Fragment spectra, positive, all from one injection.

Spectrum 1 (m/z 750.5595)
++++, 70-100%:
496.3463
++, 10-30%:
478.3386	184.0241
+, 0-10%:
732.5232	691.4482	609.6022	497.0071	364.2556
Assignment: Best ion formula, uncertain: C40H81NO9P+. A better scan would help confirm this. Retention 31.9 min.

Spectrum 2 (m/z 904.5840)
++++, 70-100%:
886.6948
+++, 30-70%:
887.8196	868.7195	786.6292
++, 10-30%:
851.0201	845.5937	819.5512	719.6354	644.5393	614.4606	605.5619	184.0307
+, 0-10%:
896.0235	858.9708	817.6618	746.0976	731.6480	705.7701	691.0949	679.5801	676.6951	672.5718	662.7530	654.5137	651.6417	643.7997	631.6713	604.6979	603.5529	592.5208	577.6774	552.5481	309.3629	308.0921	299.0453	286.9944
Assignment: Best ion formula, uncertain: C47H87NO13P+. Retention 31.9 min.

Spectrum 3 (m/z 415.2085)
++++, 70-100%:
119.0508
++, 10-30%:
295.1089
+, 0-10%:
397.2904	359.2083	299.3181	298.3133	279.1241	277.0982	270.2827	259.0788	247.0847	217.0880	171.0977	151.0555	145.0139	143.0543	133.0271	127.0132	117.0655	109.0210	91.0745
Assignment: Best ion formula, uncertain: C24H31O6+. A better scan would help confirm this. Much of the strong signal is not assigned to this ion. Retention 31.9 min.

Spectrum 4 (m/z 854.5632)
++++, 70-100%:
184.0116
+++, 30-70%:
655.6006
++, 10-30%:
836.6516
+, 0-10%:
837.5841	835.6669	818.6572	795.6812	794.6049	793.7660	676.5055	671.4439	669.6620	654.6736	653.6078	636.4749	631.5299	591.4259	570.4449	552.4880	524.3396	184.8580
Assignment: A weak lead: PC 42:10, C50H80NO8P, [M+H]+. A better scan would help confirm this. Retention 32.0 min.

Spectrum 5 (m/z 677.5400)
++++, 70-100%:
184.0113 [C9H5NaO3+•]
+++, 30-70%:
185.0121
++, 10-30%:
659.5516	186.0082
+, 0-10%:
660.4841	621.3729	617.4560	603.4695
Assignment: Best ion formula, uncertain: C43H74NaO4+. Another ion of the same compound would help confirm this. Retention 32.0 min.

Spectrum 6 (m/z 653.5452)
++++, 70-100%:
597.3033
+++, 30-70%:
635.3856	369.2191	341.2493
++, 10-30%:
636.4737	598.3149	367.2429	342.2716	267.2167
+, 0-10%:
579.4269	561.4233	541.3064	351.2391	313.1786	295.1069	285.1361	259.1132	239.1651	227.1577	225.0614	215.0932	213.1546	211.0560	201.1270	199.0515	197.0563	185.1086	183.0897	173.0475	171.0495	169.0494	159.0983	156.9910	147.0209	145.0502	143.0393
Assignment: The ion is C43H73O4+. A better scan would help confirm this. Much of the strong signal is not assigned to this ion. Retention 32.1 min.

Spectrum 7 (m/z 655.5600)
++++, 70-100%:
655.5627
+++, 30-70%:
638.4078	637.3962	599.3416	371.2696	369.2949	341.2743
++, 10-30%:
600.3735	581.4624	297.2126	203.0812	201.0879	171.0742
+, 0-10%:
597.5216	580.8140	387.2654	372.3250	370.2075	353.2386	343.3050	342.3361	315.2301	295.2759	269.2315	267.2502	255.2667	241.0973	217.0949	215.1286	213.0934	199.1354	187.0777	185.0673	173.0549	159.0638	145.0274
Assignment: The ion is C43H75O4+. A better scan would help confirm this. Much of the strong signal is not assigned to this ion. Retention 32.1 min.

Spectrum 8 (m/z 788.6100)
++++, 70-100%:
603.5284 [C39H71O4+]
++, 10-30%:
770.5845	183.9872
+, 0-10%:
647.5815	604.4006	589.6205	577.5879	522.3448
Assignment: A weak lead: PA 41:2, C44H83O8P, [M+NH4]+. Retention 32.3 min.

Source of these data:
Sample origin: Homo sapiens
MS platform: LTQ Orbitrap Velos
Study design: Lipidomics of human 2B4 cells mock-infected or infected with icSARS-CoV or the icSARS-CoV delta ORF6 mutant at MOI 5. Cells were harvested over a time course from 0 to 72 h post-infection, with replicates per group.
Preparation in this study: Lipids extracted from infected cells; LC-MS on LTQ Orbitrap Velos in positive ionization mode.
Dose: MOI 5
Method: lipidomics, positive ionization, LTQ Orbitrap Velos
Strain: 2B4
Time: 12 h post-infection
Material: cells
Treatment: icSARS-CoV delta ORF6 mutant infection
Dataset: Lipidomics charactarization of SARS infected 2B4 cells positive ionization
